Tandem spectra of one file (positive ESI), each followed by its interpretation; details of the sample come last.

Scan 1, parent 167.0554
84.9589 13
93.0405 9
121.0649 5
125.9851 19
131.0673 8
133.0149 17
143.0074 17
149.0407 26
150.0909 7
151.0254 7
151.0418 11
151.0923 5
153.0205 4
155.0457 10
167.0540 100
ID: Tentative composition C5H11O6+. A better scan would help confirm this. Much of the strong signal is not assigned to this ion. tR 0.5 min.

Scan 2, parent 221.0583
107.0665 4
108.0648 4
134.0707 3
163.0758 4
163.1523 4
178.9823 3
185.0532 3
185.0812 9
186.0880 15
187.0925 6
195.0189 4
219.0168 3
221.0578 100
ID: Composition C10H10ClN4+; not identified further. A better scan would help confirm this. tR 1.3 min.

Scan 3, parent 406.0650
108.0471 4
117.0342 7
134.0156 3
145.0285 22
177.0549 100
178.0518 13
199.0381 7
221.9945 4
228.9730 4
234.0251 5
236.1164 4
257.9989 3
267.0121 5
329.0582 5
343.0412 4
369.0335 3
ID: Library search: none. Tentative formulas, best first: C14H17ClN3O9+, score 0.12. tR 1.5 min.

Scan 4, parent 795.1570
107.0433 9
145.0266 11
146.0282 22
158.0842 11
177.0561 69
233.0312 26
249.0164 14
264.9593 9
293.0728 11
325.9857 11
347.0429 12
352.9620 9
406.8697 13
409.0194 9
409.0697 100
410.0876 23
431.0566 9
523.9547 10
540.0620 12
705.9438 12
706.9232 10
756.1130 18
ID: Likely O-Feruloylgalactaric acid, COc1cc(C=CC(=O)OC(C(=O)O)C(O)C(O)C(O)C(=O)O)ccc1O (C16H18O11, [2M+Na]+). Likely class: Organooxygen compounds. This ion alone may not settle the call. tR 1.5 min.
Assigned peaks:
- 293.0728: C7H17O12+

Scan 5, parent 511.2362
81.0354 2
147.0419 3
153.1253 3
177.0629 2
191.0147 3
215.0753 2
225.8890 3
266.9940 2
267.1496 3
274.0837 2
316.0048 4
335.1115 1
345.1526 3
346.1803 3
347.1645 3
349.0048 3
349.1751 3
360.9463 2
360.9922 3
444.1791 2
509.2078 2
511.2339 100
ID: Composition C20H40NaO13+; not identified further. This ion alone may not settle the call. tR 1.6 min.

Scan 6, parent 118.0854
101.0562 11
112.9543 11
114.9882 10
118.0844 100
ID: Tentative composition C5H12NO2+. tR 1.9 min.

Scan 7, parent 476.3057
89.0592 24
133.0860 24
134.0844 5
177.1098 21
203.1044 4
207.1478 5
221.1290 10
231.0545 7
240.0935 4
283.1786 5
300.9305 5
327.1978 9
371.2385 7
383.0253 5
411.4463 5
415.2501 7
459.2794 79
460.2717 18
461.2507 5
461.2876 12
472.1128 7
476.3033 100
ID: Tentative composition C20H46NO11+. tR 2.1 min.
Assigned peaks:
- 476.3033: C20H46NO11+ (precursor)
- 460.2717: C19H42NO11+
- 459.2794: C20H43O11+
- 415.2501: C18H39O10+
- 327.1978: C14H31O8+
- 203.1044: C13H15O2+
- 89.0592: C4H9O2+

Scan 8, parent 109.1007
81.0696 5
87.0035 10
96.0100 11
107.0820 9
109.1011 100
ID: Tentative composition C8H13+. A better scan would help confirm this. tR 2.3 min.

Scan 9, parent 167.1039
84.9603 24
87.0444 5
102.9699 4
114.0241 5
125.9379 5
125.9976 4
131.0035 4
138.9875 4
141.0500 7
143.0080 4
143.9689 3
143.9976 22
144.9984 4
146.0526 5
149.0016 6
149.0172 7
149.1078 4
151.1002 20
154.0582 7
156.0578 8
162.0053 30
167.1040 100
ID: Likely siloxane background ion. A better scan would help confirm this. tR 2.3 min.

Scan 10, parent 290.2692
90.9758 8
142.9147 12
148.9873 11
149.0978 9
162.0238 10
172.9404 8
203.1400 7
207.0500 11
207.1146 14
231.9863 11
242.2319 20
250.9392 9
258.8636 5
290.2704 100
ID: Composition C16H36NO3+; not identified further. A better scan would help confirm this. tR 5.4 min.

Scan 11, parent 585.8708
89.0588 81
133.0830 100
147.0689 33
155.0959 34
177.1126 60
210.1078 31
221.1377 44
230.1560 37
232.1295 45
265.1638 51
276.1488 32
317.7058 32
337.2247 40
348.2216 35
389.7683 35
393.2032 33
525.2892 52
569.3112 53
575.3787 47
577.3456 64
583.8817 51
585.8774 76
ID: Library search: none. Formula: undetermined. Small ions: 89.0588 C4H9O2+. tR 6.9 min.

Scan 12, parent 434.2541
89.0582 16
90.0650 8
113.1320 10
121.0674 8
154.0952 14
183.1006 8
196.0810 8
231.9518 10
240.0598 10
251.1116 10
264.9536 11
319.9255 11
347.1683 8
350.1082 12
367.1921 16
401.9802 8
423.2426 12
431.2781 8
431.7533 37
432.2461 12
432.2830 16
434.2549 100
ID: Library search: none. Formula: undetermined. Small ions: 113.1320 C8H17+, 89.0582 C4H9O2+. tR 7.9 min.

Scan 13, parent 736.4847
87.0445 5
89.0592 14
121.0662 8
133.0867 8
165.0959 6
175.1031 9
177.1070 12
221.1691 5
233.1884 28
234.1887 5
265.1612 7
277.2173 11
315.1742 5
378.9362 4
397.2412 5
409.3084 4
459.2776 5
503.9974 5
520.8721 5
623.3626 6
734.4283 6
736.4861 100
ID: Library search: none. Formula: undetermined. Small ions: 89.0592 C4H9O2+, 87.0445 C4H7O2+. tR 8.2 min.

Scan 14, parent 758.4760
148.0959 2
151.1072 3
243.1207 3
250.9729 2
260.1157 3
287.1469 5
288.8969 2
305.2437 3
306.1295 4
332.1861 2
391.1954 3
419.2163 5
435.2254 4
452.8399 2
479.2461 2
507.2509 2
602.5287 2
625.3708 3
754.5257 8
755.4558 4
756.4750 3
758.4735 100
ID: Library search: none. Formula: undetermined. Small ions: 148.0959 C6H14NO3+. tR 8.5 min.

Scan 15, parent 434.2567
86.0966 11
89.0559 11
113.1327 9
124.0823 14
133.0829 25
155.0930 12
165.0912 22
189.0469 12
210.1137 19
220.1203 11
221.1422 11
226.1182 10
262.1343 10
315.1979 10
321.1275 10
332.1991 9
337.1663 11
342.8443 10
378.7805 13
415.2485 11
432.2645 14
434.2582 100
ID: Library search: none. Formula: undetermined. Small ions: 113.1327 C8H17+, 86.0966 C5H12N+. tR 9.6 min.

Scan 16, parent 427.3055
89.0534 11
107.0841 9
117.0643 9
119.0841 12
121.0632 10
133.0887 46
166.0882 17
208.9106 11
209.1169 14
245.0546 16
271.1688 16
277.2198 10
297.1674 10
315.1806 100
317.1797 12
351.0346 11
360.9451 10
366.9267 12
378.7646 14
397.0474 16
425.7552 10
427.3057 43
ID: Composition C24H43O6+; not identified further. This ion alone may not settle the call. Much of the strong signal is not assigned to this ion. tR 9.9 min.

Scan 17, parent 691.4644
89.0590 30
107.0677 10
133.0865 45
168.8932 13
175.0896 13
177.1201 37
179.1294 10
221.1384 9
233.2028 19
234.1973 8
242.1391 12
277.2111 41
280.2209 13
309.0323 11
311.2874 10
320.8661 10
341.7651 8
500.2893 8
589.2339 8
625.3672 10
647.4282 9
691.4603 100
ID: Tentative composition C36H67O12+. A better scan would help confirm this. tR 10.0 min.

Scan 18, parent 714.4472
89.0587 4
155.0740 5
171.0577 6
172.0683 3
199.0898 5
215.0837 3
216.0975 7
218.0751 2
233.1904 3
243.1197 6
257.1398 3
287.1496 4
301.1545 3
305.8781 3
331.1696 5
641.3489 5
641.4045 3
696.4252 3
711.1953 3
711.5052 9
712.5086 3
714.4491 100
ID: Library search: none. Formula: undetermined. Small ions: 89.0587 C4H9O2+. tR 10.1 min.

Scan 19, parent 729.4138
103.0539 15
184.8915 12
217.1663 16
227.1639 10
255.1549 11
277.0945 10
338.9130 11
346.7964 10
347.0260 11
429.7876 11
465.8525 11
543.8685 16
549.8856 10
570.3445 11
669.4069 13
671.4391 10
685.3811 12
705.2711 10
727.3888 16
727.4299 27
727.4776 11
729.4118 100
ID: Composition C36H66KO12+; not identified further. This ion alone may not settle the call. tR 10.2 min.

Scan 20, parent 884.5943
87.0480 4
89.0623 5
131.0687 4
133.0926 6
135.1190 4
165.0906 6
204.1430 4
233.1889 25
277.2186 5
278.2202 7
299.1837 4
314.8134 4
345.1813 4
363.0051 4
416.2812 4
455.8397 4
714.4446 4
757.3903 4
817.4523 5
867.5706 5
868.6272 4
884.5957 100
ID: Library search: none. Formula: undetermined. Mass differences fit NH3 to 867.5706. tR 10.7 min.

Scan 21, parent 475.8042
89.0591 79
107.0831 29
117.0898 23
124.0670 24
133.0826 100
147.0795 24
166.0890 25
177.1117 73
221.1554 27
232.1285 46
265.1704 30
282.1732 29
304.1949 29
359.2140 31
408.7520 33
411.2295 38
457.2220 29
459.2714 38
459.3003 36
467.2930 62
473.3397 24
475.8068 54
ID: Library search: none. Formula: undetermined. Small ions: 89.0591 C4H9O2+. tR 11.2 min.

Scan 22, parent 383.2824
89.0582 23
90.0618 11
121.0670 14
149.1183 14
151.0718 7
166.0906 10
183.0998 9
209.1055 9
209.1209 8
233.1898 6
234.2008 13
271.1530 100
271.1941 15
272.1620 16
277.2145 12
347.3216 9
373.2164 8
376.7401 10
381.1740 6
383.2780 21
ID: Tentatively Triton X-45(n=4), CC(C)(C)CC(C)(C)c1ccc(OCCOCCOCCOCCO)cc1 (C22H38O5, [M+H]+). Likely class: Benzene and substituted derivatives. A better scan would help confirm this. tR 11.6 min.
Ranked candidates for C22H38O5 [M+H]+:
- Triton X-45(n=4), CC(C)(C)CC(C)(C)c1ccc(OCCOCCOCCOCCO)cc1 0.59
- other 0.41
Assigned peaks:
- 383.2780: C22H39O5+ (precursor)
- 277.2145: C18H29O2+
- 271.1530: C14H23O5+
- 183.0998: C10H15O3+

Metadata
Sample origin: Citrus sinensis
Instrument: maXis 4G
Study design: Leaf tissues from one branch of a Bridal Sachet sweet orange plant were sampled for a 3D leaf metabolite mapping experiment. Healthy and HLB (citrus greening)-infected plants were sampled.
Sample metadata: material: leaf; extract: ethanol (100%)
Study: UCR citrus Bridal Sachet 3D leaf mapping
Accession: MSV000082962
